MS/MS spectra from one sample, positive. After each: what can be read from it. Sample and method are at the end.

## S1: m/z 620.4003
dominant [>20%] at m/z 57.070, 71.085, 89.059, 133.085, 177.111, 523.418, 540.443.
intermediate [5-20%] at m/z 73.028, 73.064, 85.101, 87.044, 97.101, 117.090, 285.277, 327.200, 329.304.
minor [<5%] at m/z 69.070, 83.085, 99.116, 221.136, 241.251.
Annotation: Likely CCCCCCCCCCCCCCOCCOCCOCCOCCOCCOCCOCCOS(=O)(=O)O or a close isomer (C28H58O11S, [M+NH4]+). Estimated probability 0.71. tR 10.7 min.
Peak formulas, by exact mass: 523.418 C28H59O8+; 329.304 C20H41O3+; 327.200 C14H31O8+; 285.277 C18H37O2+; 221.136 C10H21O5+; 177.111 C8H17O4+; 133.085 C6H13O3+; 117.090 C6H13O2+; 99.116 C7H15+; 97.101 C7H13+; 89.059 C4H9O2+; 87.044 C4H7O2+; 85.101 C6H13+; 73.064 C4H9O+; 73.028 C3H5O2+; 71.085 C5H11+; 69.070 C5H9+; 57.070 C4H9+
Chance of each structure for C28H58O11S [M+NH4]+: CCCCCCCCCCCCCCOCCOCCOCCOCCOCCOCCOCCOS(=O)(=O)O, p=0.71; other, p=0.29

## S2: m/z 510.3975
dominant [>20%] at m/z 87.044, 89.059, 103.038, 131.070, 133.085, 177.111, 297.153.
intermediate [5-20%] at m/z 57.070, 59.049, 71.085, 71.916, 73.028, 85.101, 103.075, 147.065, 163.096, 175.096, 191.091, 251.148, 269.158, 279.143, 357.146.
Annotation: C26H56NO8+; most likely C26H52O8 as [M+NH4]+. No structure assigned. This scan alone may not settle the call. Estimated probability 0.89. tR 11.1 min.
Peak formulas, by exact mass: 297.153 C12H25O8+; 279.143 C12H23O7+; 269.158 C11H25O7+; 251.148 C11H23O6+; 191.091 C8H15O5+; 177.111 C8H17O4+; 175.096 C8H15O4+; 163.096 C7H15O4+; 147.065 C6H11O4+; 133.085 C6H13O3+; 131.070 C6H11O3+; 103.075 C5H11O2+; 103.038 C4H7O3+; 89.059 C4H9O2+; 87.044 C4H7O2+; 85.101 C6H13+; 73.028 C3H5O2+; 71.085 C5H11+; 59.049 C3H7O+; 57.070 C4H9+
Chance of each structure for C26H52O8 [M+NH4]+: CCCCCCCCCCCCCCOCCOCCOCCOCCOCCOCC(=O)O, p=0.10; other, p=0.90

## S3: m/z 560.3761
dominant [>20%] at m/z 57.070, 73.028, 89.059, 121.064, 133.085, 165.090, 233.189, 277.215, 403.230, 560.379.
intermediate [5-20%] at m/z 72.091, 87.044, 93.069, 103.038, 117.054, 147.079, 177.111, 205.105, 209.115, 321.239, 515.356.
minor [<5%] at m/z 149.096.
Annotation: C29H54NO9+; most likely C29H50O9 as [M+NH4]+. No structure assigned. Estimated probability 0.82. tR 10.4 min.
Peak formulas, by exact mass: 560.379 precursor; 515.356 C28H51O8+; 403.230 C20H35O8+; 277.215 C18H29O2+; 233.189 C16H25O+; 209.115 C12H17O3+; 205.105 C9H17O5+; 177.111 C8H17O4+; 165.090 C10H13O2+; 149.096 C10H13O+; 147.079 C10H11O+; 133.085 C6H13O3+; 121.064 C8H9O+; 117.054 C5H9O3+; 103.038 C4H7O3+; 93.069 C7H9+; 89.059 C4H9O2+; 87.044 C4H7O2+; 73.028 C3H5O2+; 57.070 C4H9+
Chance of each structure for C29H50O9 [M+NH4]+: CC(C)(C)CC(C)(C)c1ccc(OCCOCCOCCOCCOCCOCCOCCOC=O)cc1 (in silico), p=0.16; other, p=0.84

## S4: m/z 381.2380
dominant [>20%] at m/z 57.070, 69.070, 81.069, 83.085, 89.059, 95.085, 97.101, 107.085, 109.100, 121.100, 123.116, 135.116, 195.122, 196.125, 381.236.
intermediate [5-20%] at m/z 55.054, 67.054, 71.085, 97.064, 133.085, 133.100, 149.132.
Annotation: C20H38KO4+; most likely C20H38O4 as [M+K]+. No structure assigned. Another ion of the same compound would help confirm this. Estimated probability 0.72. tR 10.9 min.
Peak formulas, by exact mass: 381.236 precursor; 149.132 C11H17+; 135.116 C10H15+; 133.100 C10H13+; 123.116 C9H15+; 121.100 C9H13+; 109.100 C8H13+; 107.085 C8H11+; 97.101 C7H13+; 97.064 C6H9O+; 95.085 C7H11+; 83.085 C6H11+; 81.069 C6H9+; 71.085 C5H11+; 69.070 C5H9+; 67.054 C5H7+; 57.070 C4H9+; 55.054 C4H7+

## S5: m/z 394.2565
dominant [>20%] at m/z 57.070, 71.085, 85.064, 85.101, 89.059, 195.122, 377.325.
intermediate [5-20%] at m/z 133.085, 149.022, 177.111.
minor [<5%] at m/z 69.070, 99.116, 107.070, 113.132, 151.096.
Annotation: C22H36NO5+; most likely C22H32O5 as [M+NH4]+. No structure assigned. Class: Benzene and substituted derivatives. Estimated probability 0.89. tR 10.7 min.
Peak formulas, by exact mass: 195.122 C8H19O5+; 149.022 C8H5O3+; 85.101 C6H13+; 85.064 C5H9O+; 71.085 C5H11+; 57.070 C4H9+
Chance of each structure for C22H32O5 [M+NH4]+: 1-O-nonyl 2-O-(oxolan-2-ylmethyl) benzene-1,2-dicarboxylate, CCCCCCCCCOC(=O)c1ccccc1C(=O)OCC1CCCO1, p=0.31; other, p=0.69

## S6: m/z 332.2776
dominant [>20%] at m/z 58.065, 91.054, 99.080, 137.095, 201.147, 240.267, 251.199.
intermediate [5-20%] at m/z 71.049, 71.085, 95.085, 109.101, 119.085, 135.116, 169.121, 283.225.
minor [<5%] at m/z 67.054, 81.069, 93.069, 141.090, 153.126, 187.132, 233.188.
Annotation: Best ion formula, uncertain: C18H38NO4+. Estimated probability 0.80. tR 10.3 min.
Peak formulas, by exact mass: 283.225 C17H31O3+; 251.199 C16H27O2+; 240.267 C16H34N+; 201.147 C11H21O3+; 169.121 C10H17O2+; 137.095 C9H13O+; 135.116 C10H15+; 119.085 C9H11+; 109.101 C8H13+; 99.080 C6H11O+; 95.085 C7H11+; 93.069 C7H9+; 91.054 C7H7+; 71.085 C5H11+; 71.049 C4H7O+

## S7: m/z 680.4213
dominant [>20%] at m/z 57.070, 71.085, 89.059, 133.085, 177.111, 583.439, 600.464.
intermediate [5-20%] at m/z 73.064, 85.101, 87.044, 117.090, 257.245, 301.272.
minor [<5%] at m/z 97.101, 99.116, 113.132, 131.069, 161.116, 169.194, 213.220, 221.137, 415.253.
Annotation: Tentatively CCCCCCCCCCCCOCCOCCOCCOCCOCCOCCOCCOCCOCCOS(=O)(=O)O or a related isomer (C30H62O13S, [M+NH4]+). Estimated probability 0.56. tR 10.1 min.
Peak formulas, by exact mass: 583.439 C30H63O10+; 301.272 C18H37O3+; 257.245 C16H33O2+; 221.137 C10H21O5+; 177.111 C8H17O4+; 133.085 C6H13O3+; 117.090 C6H13O2+; 99.116 C7H15+; 97.101 C7H13+; 89.059 C4H9O2+; 87.044 C4H7O2+; 85.101 C6H13+; 73.064 C4H9O+; 71.085 C5H11+; 57.070 C4H9+
Chance of each structure for C30H62O13S [M+NH4]+: CCCCCCCCCCCCOCCOCCOCCOCCOCCOCCOCCOCCOCCOS(=O)(=O)O, p=0.56; other, p=0.44

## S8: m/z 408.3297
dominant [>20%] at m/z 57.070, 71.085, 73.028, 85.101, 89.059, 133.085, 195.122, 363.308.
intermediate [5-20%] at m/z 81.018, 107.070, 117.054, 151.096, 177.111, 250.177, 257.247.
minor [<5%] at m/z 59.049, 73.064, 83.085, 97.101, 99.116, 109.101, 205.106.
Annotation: Tentatively 2-[2-[2-(2-dodecoxyethoxy)ethoxy]ethoxy]ethyl formate, CCCCCCCCCCCCOCCOCCOCCOCCOC=O or a related isomer (C21H42O6, [M+NH4]+). Estimated probability 0.69. tR 11.1 min.
Peak formulas, by exact mass: 363.308 C20H43O5+; 257.247 C16H33O2+; 195.122 C8H19O5+; 151.096 C6H15O4+; 117.054 C5H9O3+; 109.101 C8H13+; 107.070 C4H11O3+; 99.116 C7H15+; 85.101 C6H13+; 83.085 C6H11+; 81.018 CH5O4+; 73.064 C4H9O+; 73.028 C3H5O2+; 71.085 C5H11+; 59.049 C3H7O+; 57.070 C4H9+
Chance of each structure for C21H42O6 [M+NH4]+: 2-[2-[2-(2-dodecoxyethoxy)ethoxy]ethoxy]ethyl formate, CCCCCCCCCCCCOCCOCCOCCOCCOC=O, p=0.69; other, p=0.31

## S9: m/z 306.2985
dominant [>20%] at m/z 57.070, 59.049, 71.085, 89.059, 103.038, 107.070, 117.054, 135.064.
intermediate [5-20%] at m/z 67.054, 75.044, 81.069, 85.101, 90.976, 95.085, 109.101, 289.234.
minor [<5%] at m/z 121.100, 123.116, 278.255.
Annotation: Best ion formula, uncertain: C17H40NO3+. Estimated probability 0.57. tR 10.9 min.
Peak formulas, by exact mass: 109.101 C8H13+; 107.070 C4H11O3+; 95.085 C7H11+; 85.101 C6H13+; 81.069 C6H9+; 75.044 C3H7O2+; 71.085 C5H11+; 67.054 C5H7+; 59.049 C3H7O+; 57.070 C4H9+

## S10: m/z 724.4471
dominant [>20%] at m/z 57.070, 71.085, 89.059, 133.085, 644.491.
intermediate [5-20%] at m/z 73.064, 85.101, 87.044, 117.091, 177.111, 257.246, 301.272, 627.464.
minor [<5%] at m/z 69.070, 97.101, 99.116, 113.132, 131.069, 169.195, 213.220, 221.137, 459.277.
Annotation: Tentatively CCCCCCCCCCCCOCCOCCOCCOCCOCCOCCOCCOCCOCCOCCOS(=O)(=O)O or a related isomer (C32H66O14S, [M+NH4]+). Estimated probability 0.65. tR 10.1 min.
Peak formulas, by exact mass: 627.464 C32H67O11+; 301.272 C18H37O3+; 257.246 C16H33O2+; 221.137 C10H21O5+; 177.111 C8H17O4+; 133.085 C6H13O3+; 117.091 C6H13O2+; 89.059 C4H9O2+; 87.044 C4H7O2+; 85.101 C6H13+; 73.064 C4H9O+; 71.085 C5H11+; 57.070 C4H9+
Chance of each structure for C32H66O14S [M+NH4]+: CCCCCCCCCCCCOCCOCCOCCOCCOCCOCCOCCOCCOCCOCCOS(=O)(=O)O, p=0.65; other, p=0.35

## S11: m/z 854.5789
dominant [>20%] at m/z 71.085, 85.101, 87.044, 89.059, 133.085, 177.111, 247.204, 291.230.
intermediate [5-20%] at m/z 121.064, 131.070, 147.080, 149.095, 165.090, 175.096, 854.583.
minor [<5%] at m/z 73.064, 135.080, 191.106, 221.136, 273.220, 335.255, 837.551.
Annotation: Tentatively CCCCCCCCCc1ccc(OCCOCCOCCOCCOCCOCCOCCOCCOCCOCCOCCOCCOCCOCCO)cc1 or a related isomer (C43H80O15, [M+NH4]+). Class: Phenol ethers. Estimated probability 0.52. tR 10.3 min.
Peak formulas, by exact mass: 854.583 precursor; 837.551 C43H81O15+; 291.230 C19H31O2+; 273.220 C19H29O+; 247.204 C17H27O+; 177.111 C8H17O4+; 175.096 C8H15O4+; 165.090 C10H13O2+; 149.095 C10H13O+; 147.080 C10H11O+; 133.085 C6H13O3+; 131.070 C6H11O3+; 121.064 C8H9O+; 89.059 C4H9O2+; 87.044 C4H7O2+; 85.101 C6H13+; 71.085 C5H11+
Chance of each structure for C43H80O15 [M+NH4]+: CCCCCCCCCc1ccc(OCCOCCOCCOCCOCCOCCOCCOCCOCCOCCOCCOCCOCCOCCO)cc1, p=0.33; CCC(C)CCC(CC)c1ccc(OCCOCCOCCOCCOCCOCCOCCOCCOCCOCCOCCOCCOCCOCCO)cc1, p=0.06; CCCCCCC(C)(C)c1ccc(OCCOCCOCCOCCOCCOCCOCCOCCOCCOCCOCCOCCOCCOCCO)cc1, p=0.04; other, p=0.57

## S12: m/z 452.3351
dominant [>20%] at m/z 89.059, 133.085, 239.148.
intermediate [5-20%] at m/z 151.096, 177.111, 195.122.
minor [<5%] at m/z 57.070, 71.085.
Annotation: Best ion formula, uncertain: C26H46NO5+. Another ion of the same compound would help confirm this. Estimated probability 0.68. tR 11.1 min.
Peak formulas, by exact mass: 195.122 C8H19O5+; 151.096 C6H15O4+

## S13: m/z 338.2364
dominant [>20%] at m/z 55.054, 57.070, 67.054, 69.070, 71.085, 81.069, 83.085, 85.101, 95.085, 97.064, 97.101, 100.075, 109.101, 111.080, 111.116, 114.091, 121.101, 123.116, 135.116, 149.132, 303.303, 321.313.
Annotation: Low-mass fragments fit 149.132 C11H17+, 135.116 C10H15+, 123.116 C9H15+, 121.101 C9H13+, 114.091 C6H12NO+, 111.116 C8H15+, 111.080 C7H11O+, 109.101 C8H13+, 100.075 C5H10NO+, 97.101 C7H13+, 97.064 C6H9O+, 95.085 C7H11+, 85.101 C6H13+, 83.085 C6H11+, 81.069 C6H9+, 71.085 C5H11+, 69.070 C5H9+, 67.054 C5H7+, 57.070 C4H9+, 55.054 C4H7+. tR 11.1 min.

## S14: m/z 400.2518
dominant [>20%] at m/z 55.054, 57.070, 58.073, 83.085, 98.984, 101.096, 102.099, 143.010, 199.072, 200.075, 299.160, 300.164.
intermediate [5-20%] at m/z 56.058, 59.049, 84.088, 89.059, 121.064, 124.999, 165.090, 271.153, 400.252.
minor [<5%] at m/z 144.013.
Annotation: [M+H]+ of C18H39O7P, probably Tri(butoxyethyl)phosphate, CCCCOCCOP(=O)(OCCOCCCC)OCCOCCCC. Class: Organic phosphoric acids and derivatives. The selected precursor is its M+1 isotope peak. Estimated probability 0.89. tR 10.1 min.

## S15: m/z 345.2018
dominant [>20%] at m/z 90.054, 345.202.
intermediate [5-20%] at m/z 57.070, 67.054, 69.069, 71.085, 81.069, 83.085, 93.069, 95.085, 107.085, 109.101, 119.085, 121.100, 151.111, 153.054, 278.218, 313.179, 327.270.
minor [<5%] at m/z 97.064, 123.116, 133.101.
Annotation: Composition C19H30NaO4+; not identified further. Another ion of the same compound would help confirm this. Estimated probability 0.95. tR 10.5 min.
Peak formulas, by exact mass: 345.202 precursor; 153.054 C8H9O3+; 151.111 C10H15O+; 133.101 C10H13+; 123.116 C9H15+; 121.100 C9H13+; 119.085 C9H11+; 109.101 C8H13+; 107.085 C8H11+; 97.064 C6H9O+; 95.085 C7H11+; 93.069 C7H9+; 83.085 C6H11+; 81.069 C6H9+; 71.085 C5H11+; 69.069 C5H9+; 67.054 C5H7+; 57.070 C4H9+

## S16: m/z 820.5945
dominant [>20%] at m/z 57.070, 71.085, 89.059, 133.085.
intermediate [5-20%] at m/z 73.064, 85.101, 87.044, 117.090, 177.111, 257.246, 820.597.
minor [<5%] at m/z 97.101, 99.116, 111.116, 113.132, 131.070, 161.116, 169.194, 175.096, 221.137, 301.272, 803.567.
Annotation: C40H86NO15+; most likely C40H82O15 as [M+NH4]+. No structure assigned. Estimated probability 0.88. tR 10.5 min.
Peak formulas, by exact mass: 820.597 precursor; 257.246 C16H33O2+; 177.111 C8H17O4+; 133.085 C6H13O3+; 117.090 C6H13O2+; 89.059 C4H9O2+; 87.044 C4H7O2+; 85.101 C6H13+; 73.064 C4H9O+; 71.085 C5H11+; 57.070 C4H9+
Chance of each structure for C40H82O15 [M+NH4]+: CCCCCCCCCCCCOCCOCCOCCOCCOCCOCCOCCOCCOCCOCCOCCOCCOCCOCCO, p=0.42; other, p=0.58

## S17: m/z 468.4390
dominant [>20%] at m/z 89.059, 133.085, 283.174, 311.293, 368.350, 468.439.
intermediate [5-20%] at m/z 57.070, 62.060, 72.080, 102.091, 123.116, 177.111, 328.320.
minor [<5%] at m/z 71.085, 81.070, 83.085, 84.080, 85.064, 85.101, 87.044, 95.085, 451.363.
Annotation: Tentatively CCCCCCCCCCCCCCCCCC(=O)OCCN1C(C)(C)CC(O)CC1(C)C or a related isomer (C29H57NO3, [M+H]+). Estimated probability 0.51. tR 11.0 min.
Peak formulas, by exact mass: 468.439 precursor; 368.350 C23H46NO2+; 328.320 C20H42NO2+; 311.293 C20H39O2+; 123.116 C9H15+; 102.091 C5H12NO+; 85.101 C6H13+; 85.064 C5H9O+; 84.080 C5H10N+; 81.070 C6H9+; 72.080 C4H10N+; 71.085 C5H11+; 62.060 C2H8NO+; 57.070 C4H9+
Chance of each structure for C29H57NO3 [M+H]+: CCCCCCCCCCCCCCCCCC(=O)OCCN1C(C)(C)CC(O)CC1(C)C, p=0.39; other, p=0.61

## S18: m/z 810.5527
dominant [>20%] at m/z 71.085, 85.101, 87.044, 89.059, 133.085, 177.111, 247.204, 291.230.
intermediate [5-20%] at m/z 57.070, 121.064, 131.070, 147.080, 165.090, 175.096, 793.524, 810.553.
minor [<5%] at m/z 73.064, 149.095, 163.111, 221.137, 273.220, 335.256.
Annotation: Tentatively CCCCCCCCCc1ccc(OCCOCCOCCOCCOCCOCCOCCOCCOCCOCCOCCOCCOCCO)cc1 or a related isomer (C41H76O14, [M+NH4]+). Estimated probability 0.52. tR 10.3 min.
Peak formulas, by exact mass: 810.553 precursor; 793.524 C41H77O14+; 335.256 C21H35O3+; 291.230 C19H31O2+; 247.204 C17H27O+; 221.137 C10H21O5+; 177.111 C8H17O4+; 175.096 C8H15O4+; 165.090 C10H13O2+; 149.095 C10H13O+; 147.080 C10H11O+; 133.085 C6H13O3+; 131.070 C6H11O3+; 121.064 C8H9O+; 89.059 C4H9O2+; 87.044 C4H7O2+; 85.101 C6H13+; 71.085 C5H11+; 57.070 C4H9+
Chance of each structure for C41H76O14 [M+NH4]+: CCCCCCCCCc1ccc(OCCOCCOCCOCCOCCOCCOCCOCCOCCOCCOCCOCCOCCO)cc1, p=0.23; CCCCCCC(C)(C)c1ccc(OCCOCCOCCOCCOCCOCCOCCOCCOCCOCCOCCOCCOCCO)cc1, p=0.05; CCC(C)CCC(CC)c1ccc(OCCOCCOCCOCCOCCOCCOCCOCCOCCOCCOCCOCCOCCO)cc1, p=0.05; CCCCCC(C)(CC)c1ccc(OCCOCCOCCOCCOCCOCCOCCOCCOCCOCCOCCOCCOCCO)cc1, p=0.03; other, p=0.64

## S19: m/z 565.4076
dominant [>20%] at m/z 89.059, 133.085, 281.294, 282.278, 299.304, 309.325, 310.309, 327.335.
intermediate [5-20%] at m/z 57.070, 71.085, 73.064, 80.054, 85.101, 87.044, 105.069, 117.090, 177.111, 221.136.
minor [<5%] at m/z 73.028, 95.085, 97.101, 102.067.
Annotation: Low-mass fragments fit 133.085 C6H13O3+, 117.090 C6H13O2+, 105.069 C8H9+, 89.059 C4H9O2+, 87.044 C4H7O2+, 85.101 C6H13+, 73.064 C4H9O+, 71.085 C5H11+, 57.070 C4H9+. tR 11.0 min.

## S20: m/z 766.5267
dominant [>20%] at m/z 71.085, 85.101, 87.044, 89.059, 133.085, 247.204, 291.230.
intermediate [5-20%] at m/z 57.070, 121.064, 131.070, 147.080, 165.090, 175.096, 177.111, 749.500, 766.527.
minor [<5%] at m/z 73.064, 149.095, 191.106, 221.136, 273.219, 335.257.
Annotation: Tentatively CCCCCCCCCc1ccc(OCCOCCOCCOCCOCCOCCOCCOCCOCCOCCOCCOCCO)cc1 or a related isomer (C39H72O13, [M+NH4]+). Estimated probability 0.52. tR 10.3 min.
Peak formulas, by exact mass: 766.527 precursor; 749.500 C39H73O13+; 335.257 C21H35O3+; 291.230 C19H31O2+; 247.204 C17H27O+; 177.111 C8H17O4+; 175.096 C8H15O4+; 165.090 C10H13O2+; 149.095 C10H13O+; 147.080 C10H11O+; 133.085 C6H13O3+; 131.070 C6H11O3+; 121.064 C8H9O+; 89.059 C4H9O2+; 87.044 C4H7O2+; 85.101 C6H13+; 71.085 C5H11+; 57.070 C4H9+
Chance of each structure for C39H72O13 [M+NH4]+: CCCCCCCCCc1ccc(OCCOCCOCCOCCOCCOCCOCCOCCOCCOCCOCCOCCO)cc1, p=0.33; CCCCCCC(C)(C)c1ccc(OCCOCCOCCOCCOCCOCCOCCOCCOCCOCCOCCOCCO)cc1, p=0.04; other, p=0.63

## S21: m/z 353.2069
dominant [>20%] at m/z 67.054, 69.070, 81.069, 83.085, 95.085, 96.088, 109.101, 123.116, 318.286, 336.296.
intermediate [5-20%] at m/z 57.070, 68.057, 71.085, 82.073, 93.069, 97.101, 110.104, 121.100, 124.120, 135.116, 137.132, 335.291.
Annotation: Best ion formula, uncertain: C18H34KO4+. Another ion of the same compound would help confirm this. Estimated probability 0.73. tR 11.0 min.
Peak formulas, by exact mass: 137.132 C10H17+; 135.116 C10H15+; 123.116 C9H15+; 121.100 C9H13+; 109.101 C8H13+; 97.101 C7H13+; 95.085 C7H11+; 93.069 C7H9+; 83.085 C6H11+; 81.069 C6H9+; 71.085 C5H11+; 69.070 C5H9+; 67.054 C5H7+; 57.070 C4H9+

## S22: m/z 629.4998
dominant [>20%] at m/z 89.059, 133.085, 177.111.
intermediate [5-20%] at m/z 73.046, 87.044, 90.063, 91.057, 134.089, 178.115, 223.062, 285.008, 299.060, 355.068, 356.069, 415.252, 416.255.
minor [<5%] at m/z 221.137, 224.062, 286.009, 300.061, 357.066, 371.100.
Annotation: C32H70NO10+; most likely C32H66O10 as [M+NH4]+. No structure assigned. The selected precursor is its M+1 isotope peak. Estimated probability 0.84. tR 11.1 min.

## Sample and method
Source given for the study: environmental samples
Preparation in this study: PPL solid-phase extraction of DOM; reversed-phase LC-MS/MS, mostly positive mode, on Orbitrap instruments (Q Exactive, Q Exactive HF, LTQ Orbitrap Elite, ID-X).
Extract: PPL solid-phase extraction
Material: algae extract 15% in marine DOM
Method: laboratory 30
Dataset: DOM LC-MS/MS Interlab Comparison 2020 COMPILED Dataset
